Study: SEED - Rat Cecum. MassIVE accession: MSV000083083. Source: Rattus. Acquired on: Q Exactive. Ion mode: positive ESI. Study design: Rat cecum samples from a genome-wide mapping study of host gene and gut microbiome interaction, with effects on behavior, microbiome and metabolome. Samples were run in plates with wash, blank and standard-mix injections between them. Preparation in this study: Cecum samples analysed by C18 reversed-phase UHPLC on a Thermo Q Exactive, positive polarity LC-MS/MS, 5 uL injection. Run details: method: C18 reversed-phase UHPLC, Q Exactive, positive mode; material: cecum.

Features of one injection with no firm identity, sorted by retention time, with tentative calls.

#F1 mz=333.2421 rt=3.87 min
107.0854|48 (C8H11+) / 121.1012|48 (C9H13+) / 135.1165|51 (C10H15+ (loss of C11H18O3)) / 147.1165|50 (C11H15+ (loss of C10H18O3)) / 159.1167|45 (C12H15+ (loss of C9H18O3)) / 161.1327|57 (C12H17+ (loss of C9H16O3)) / 173.1326|37 (C13H17+ (loss of C8H16O3)) / 187.1117|38 (C13H15O+ (loss of C8H18O2)) / 257.1641|105 / 267.2103|51 (C20H27+ (loss of CH6O3)) / 279.2102|40 (C21H27+ (loss of 3 H2O)) / 285.2207|102 (C20H29O+ (loss of CH4O2)) / 297.2215|83 (C21H29O+ (loss of 2 H2O)) / 333.2419|999 (C21H33O3+ precursor)
Best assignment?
Composition C21H33O3+; not identified further. Likely class: Steroids and steroid derivatives. Estimated probability 1.00.

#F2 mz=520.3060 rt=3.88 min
156.0800|65 (C11H10N+) / 219.8661|62 / 247.1885|57 / 446.6725|67 / 456.3077|238 (C26H43NNaO4+ (loss of CH4OS)) / 520.3066|999 (C27H47NNaO5S+ precursor)
Best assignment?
Best ion formula, uncertain: C27H47NNaO5S+. Estimated probability 0.84.

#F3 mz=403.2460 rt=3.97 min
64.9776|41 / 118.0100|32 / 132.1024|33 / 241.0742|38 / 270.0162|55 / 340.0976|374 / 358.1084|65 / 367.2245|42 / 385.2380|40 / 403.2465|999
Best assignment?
Composition C24H35O5+; not identified further. A better scan would help confirm this.

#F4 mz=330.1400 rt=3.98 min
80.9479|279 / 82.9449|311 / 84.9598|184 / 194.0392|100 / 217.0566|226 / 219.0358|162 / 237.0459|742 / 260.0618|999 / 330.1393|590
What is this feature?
Composition C12H20N5O6+; not identified further. This ion alone may not settle the call.

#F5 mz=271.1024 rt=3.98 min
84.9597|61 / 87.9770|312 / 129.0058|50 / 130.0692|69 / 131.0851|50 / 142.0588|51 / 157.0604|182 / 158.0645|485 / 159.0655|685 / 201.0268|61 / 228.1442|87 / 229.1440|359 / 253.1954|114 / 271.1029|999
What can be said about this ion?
Low-mass fragments fit 157.0604 C6H9N2O3+. No confident formula. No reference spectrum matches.

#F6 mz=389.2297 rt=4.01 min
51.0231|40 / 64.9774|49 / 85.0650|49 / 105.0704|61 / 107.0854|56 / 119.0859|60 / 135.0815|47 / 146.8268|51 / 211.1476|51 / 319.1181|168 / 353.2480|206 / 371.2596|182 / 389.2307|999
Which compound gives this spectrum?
Best ion formula, uncertain: C21H34NaO5+. A better scan would help confirm this.

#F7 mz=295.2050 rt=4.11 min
81.0702|92 (C6H9+) / 85.0648|105 (C5H9O+) / 95.0856|81 (C7H11+) / 211.1475|97 (C16H19+ (loss of C5H8O)) / 213.1276|195 (C15H17O+ (loss of C6H10)) / 225.1276|70 (C16H17O+ (loss of C5H10)) / 225.1630|74 (C17H21+ (loss of C4H6O)) / 227.1433|68 (C16H19O+ (loss of C5H8)) / 231.0283|83 / 239.1433|186 (C17H19O+ (loss of C4H8)) / 249.0396|96 / 251.1787|91 (C19H23+ (loss of C2H4O)) / 253.1955|84 (C19H25+ (loss of C2H2O)) / 295.2039|999 (C21H27O+ precursor)
What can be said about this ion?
Best ion formula, uncertain: C21H27O+. Estimated probability 0.77.

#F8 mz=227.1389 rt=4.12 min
69.0338|48 (C4H5O+ (loss of C7H14N2O2)) / 86.0601|74 (C4H8NO+ (loss of C7H11NO2)) / 97.0283|171 (C5H5O2+ (loss of C6H14N2O)) / 114.0549|83 (C5H8NO2+ (loss of C6H11NO)) / 129.0657|131 (C5H9N2O2+ (loss of C6H10O)) / 157.0607|999 (C6H9N2O3+ from *C1(CC)C(=O)NC(=O)NC1=O) / 227.1391|57 (C11H19N2O3+ precursor)
Identity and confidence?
[M+H]+ of C11H18N2O3, probably pentobarbital, CCCC(C)C1(CC)C(=O)NC(=O)NC1=O. Likely class: Azolidines. Estimated probability 0.74.
Possible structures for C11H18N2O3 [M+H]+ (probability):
pentobarbital, CCCC(C)C1(CC)C(=O)NC(=O)NC1=O (0.74)
other (0.26)

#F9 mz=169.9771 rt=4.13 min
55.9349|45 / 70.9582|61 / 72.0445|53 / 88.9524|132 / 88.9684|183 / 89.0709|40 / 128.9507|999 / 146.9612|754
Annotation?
Reads as inorganic or metal-containing ion. Estimated probability 0.80.

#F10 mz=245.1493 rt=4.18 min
57.0703|82 (C4H9+ (loss of C7H12N2O4)) / 61.0400|675 / 69.0701|662 (C5H9+ (loss of C6H12N2O4)) / 71.0857|157 (C5H11+ (loss of C6H10N2O4)) / 86.0965|68 (C5H12N+ (loss of C6H9NO4)) / 87.0188|67 (C2H3N2O2+ (loss of C9H18O2)) / 87.0805|56 (C5H11O+ (loss of C6H10N2O3)) / 111.1167|383 (C8H15+ (loss of C3H6N2O4)) / 139.1116|999 (C9H15O+ (loss of C2H6N2O3)) / 140.1149|56 / 156.1382|212 (C9H18NO+ (loss of C2H3NO3)) / 157.1222|189 (C9H17O2+ (loss of C2H4N2O2)) / 199.1439|96 (C10H19N2O2+ (loss of CH2O2)) / 227.1389|93 (C11H19N2O3+ (loss of H2O))
Which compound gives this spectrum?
[M+H]+ of C11H20N2O4; best candidate, uncertain: 2-(carbamoylcarbamoyl)-2-ethyl-3-methylhexanoic acid, CCCC(C)C(CC)(C(=O)O)C(=O)NC(N)=O. Likely class: Carboxylic acids and derivatives. Estimated probability 0.67.
Possible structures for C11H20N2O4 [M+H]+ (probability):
2-(carbamoylcarbamoyl)-2-ethyl-3-methylhexanoic acid, CCCC(C)C(CC)(C(=O)O)C(=O)NC(N)=O (0.67)
other (0.33)

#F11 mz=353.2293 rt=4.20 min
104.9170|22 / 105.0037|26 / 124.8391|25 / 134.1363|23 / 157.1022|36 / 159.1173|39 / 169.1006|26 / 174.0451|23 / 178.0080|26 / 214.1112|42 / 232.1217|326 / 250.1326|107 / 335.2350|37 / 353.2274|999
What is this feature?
Low-mass fragments fit 169.1006 C13H13+, 159.1173 C12H15+. No confident formula. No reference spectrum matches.

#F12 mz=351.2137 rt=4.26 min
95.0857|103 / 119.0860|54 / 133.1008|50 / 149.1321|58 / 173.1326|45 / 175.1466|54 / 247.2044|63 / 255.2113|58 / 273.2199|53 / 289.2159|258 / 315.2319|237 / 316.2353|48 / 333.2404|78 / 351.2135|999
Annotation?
Low-mass fragments fit 173.1326 C13H17+, 149.1321 C11H17+, 133.1008 C10H13+, 119.0860 C9H11+, 95.0857 C7H11+. No confident formula. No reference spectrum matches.

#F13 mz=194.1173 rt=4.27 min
58.0655|220 (C3H8N+ (loss of C8H8O2)) / 71.9521|205 / 107.0489|36 (C7H7O+ (loss of C4H9NO)) / 111.9683|58 / 112.9783|68 / 130.9890|79 / 135.0439|608 (C8H7O2+ (loss of C3H9N)) / 194.1174|999 (C11H16NO2+ precursor)
Identity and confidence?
Likely formula C11H16NO2 ([M]+, ion C11H16NO2+). Estimated probability 0.81.
Possible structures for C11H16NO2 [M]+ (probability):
(4-carboxyphenyl)methyl-trimethylazanium, C[N+](C)(C)Cc1ccc(C(=O)O)cc1 (0.48)
(3-carboxyphenyl)methyl-trimethylazanium, C[N+](C)(C)Cc1cccc(C(=O)O)c1 (0.03)
other (0.49)

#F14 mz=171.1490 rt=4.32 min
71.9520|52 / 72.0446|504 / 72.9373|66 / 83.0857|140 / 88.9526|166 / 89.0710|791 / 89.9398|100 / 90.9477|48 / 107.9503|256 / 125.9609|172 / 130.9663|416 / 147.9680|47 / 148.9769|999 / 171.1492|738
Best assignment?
Best ion formula, uncertain: C9H19N2O+.

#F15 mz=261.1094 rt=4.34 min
91.9950|40 / 119.0856|72 (C9H11+ (loss of C4H7NaO4)) / 135.0798|42 (C9H11O+ (loss of C4H7NaO3)) / 147.0802|197 (C10H11O+ (loss of C3H7NaO3)) / 163.0756|33 (C10H11O2+ (loss of C3H7NaO2)) / 201.1274|37 / 225.1258|34 / 243.1379|68 / 261.1093|999 (C13H18NaO4+ precursor)
Best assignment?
Likely formula C13H18O4 ([M+Na]+, ion C13H18NaO4+). A better scan would help confirm this. Estimated probability 0.71.

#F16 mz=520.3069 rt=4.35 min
51.9161|27 / 70.9686|33 / 187.0685|39 / 357.2386|66 (C21H34NaO3+ (loss of C6H13NO2S)) / 358.0161|36 / 397.2159|47 / 456.3076|261 (C26H43NNaO4+ (loss of CH4OS)) / 520.3073|999 (C27H47NNaO5S+ precursor)
Annotation?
Best ion formula, uncertain: C27H47NNaO5S+. Estimated probability 0.72.

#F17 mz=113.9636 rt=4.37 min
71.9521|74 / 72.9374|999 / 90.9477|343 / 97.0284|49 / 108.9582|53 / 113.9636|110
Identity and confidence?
Reads as inorganic or metal-containing ion. Estimated probability 0.80.

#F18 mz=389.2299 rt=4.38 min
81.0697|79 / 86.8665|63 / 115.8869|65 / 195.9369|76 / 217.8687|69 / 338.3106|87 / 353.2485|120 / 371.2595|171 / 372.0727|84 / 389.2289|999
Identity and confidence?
Best ion formula, uncertain: C21H34NaO5+. A better scan would help confirm this.

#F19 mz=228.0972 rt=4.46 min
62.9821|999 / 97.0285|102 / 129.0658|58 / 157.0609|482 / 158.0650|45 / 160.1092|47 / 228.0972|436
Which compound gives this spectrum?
Low-mass fragments fit 157.0609 C6H9N2O3+, 129.0658 C5H9N2O2+, 97.0285 C5H5O2+. No confident formula. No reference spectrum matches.

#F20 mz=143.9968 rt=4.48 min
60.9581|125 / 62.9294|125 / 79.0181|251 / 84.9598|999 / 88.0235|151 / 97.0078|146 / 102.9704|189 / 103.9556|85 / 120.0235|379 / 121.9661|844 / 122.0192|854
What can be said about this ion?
Reads as inorganic or metal-containing ion. A better scan would help confirm this. Estimated probability 0.78.

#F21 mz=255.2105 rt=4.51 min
81.0701|65 (C6H9+ (loss of C13H18)) / 95.0852|56 (C7H11+ (loss of C12H16)) / 131.8608|50 / 145.1013|74 (C11H13+ (loss of C8H14)) / 147.1178|48 (C11H15+ (loss of C8H12)) / 157.0615|62 / 159.1167|179 (C12H15+ (loss of C7H12)) / 161.1328|73 (C12H17+ (loss of C7H10)) / 173.1329|54 (C13H17+ (loss of C6H10)) / 176.9383|54 / 185.1316|55 (C14H17+ (loss of C5H10)) / 204.9341|47 / 232.9279|218 / 255.2106|999 (C19H27+ precursor)
Identity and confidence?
Composition C19H27+; not identified further. Likely class: Steroids and steroid derivatives. Estimated probability 1.00.
Possible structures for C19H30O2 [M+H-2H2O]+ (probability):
CC12CCC3C(CCC4CC(O)CCC43C)C1=CCC2O (0.21)
CC12C=CCC1C1C(O)CC3CC(O)CCC3(C)C1CC2 (0.10)
other (0.69)

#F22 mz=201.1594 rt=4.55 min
57.0703|786 (C4H9+ (loss of C6H12N2O2)) / 61.0400|399 / 71.0858|999 (C5H11+ (loss of C5H10N2O2)) / 72.0892|49 / 74.0970|45 (C4H12N+ (loss of C6H9NO2)) / 145.1015|46 / 153.8407|46
Best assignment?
Likely formula C10H20N2O2 ([M+H]+, ion C10H21N2O2+). Estimated probability 0.89.

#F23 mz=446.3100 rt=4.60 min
75.0265|999 (C3H7S+) / 92.0529|196 (C3H10NS+) / 108.0475|57 (C3H10NOS+) / 159.1168|69 (C12H15+) / 161.1324|55 (C12H17+) / 174.0945|58 (C8H16NOS+) / 199.1478|60 (C15H19+) / 213.1637|108 (C16H21+) / 225.1650|57 / 229.1580|50 (C16H21O+) / 337.2526|133 (C24H33O+ (loss of C3H11NOS)) / 355.2637|62 (C24H35O2+ (loss of C3H9NS)) / 428.2990|69 (C27H42NOS+ (loss of H2O)) / 446.3083|192 (C27H44NO2S+ precursor)
What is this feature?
Best ion formula, uncertain: C27H44NO2S+. Estimated probability 0.72.
Possible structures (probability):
CSCCNC(=O)CCC(C)C1CCC2C3C(O)C(O)C4CC(O)CCC4(C)C3CCC12C as [M+H-2H2O]+ (0.17)
CSCCNC(=O)CCC(C)C1CCC2C3C(O)CC4CC(=O)CCC4(C)C3CCC12C as [M+H-H2O]+ (in silico) (0.06)
other (0.77)

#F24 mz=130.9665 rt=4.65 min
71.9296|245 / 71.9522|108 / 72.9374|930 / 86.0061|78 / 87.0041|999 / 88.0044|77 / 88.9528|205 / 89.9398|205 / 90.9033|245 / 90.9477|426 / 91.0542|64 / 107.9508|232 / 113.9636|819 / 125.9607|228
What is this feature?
Reads as inorganic or metal-containing ion. Estimated probability 0.80.

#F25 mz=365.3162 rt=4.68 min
67.0548|121 (C5H7+) / 70.0653|230 (C4H8N+) / 72.0810|695 (C4H10N+) / 81.0702|129 (C6H9+) / 93.0704|32 (C7H9+) / 95.0858|115 (C7H11+) / 109.1016|31 (C8H13+) / 121.1015|49 (C9H13+) / 138.0552|35 (C7H8NO2+) / 147.1173|29 (C11H15+) / 200.1243|35 / 348.2896|723 (C22H38NO2+ (loss of NH3)) / 349.2947|59 / 365.3152|999 (C22H41N2O2+ precursor)
What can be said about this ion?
Tentatively the lipid FA 18:3;O amide of putrescine (C22H40N2O2, [M+H]+). Estimated probability 0.83.

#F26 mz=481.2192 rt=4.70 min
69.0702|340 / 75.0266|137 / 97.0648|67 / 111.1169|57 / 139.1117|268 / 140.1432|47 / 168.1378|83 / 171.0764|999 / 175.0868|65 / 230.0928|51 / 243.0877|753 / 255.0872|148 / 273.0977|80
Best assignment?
Low-mass fragments fit 171.0764 C7H11N2O3+, 139.1117 C9H15O+, 111.1169 C8H15+, 97.0648 C6H9O+, 69.0702 C5H9+. No confident formula. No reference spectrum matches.

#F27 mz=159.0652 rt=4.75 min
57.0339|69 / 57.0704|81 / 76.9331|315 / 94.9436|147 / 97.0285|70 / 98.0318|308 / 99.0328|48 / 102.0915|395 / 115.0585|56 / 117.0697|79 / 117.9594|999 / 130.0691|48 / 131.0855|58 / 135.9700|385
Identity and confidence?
Reads as inorganic or metal-containing ion. A better scan would help confirm this. Estimated probability 0.78.

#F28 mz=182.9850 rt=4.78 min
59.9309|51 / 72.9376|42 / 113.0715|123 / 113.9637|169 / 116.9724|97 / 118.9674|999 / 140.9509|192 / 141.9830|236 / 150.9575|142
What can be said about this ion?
Reads as inorganic or metal-containing ion. Estimated probability 0.80.

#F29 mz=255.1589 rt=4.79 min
57.0703|75 (C4H9+ (loss of C10H14O4)) / 109.1012|178 (C8H13+ (loss of C6H10O4)) / 139.0750|126 (C8H11O2+ (loss of C6H12O2)) / 149.1327|95 (C11H17+ (loss of C3H6O4)) / 151.1478|135 (C11H19+ (loss of C3H4O4)) / 167.1433|98 (C11H19O+ (loss of C3H4O3)) / 195.1379|999 (C12H19O2+ (loss of C2H4O2)) / 232.9284|66 / 255.1589|79 (C14H23O4+ precursor)
Identity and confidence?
Likely formula C14H22O4 ([M+H]+, ion C14H23O4+). Estimated probability 0.89.
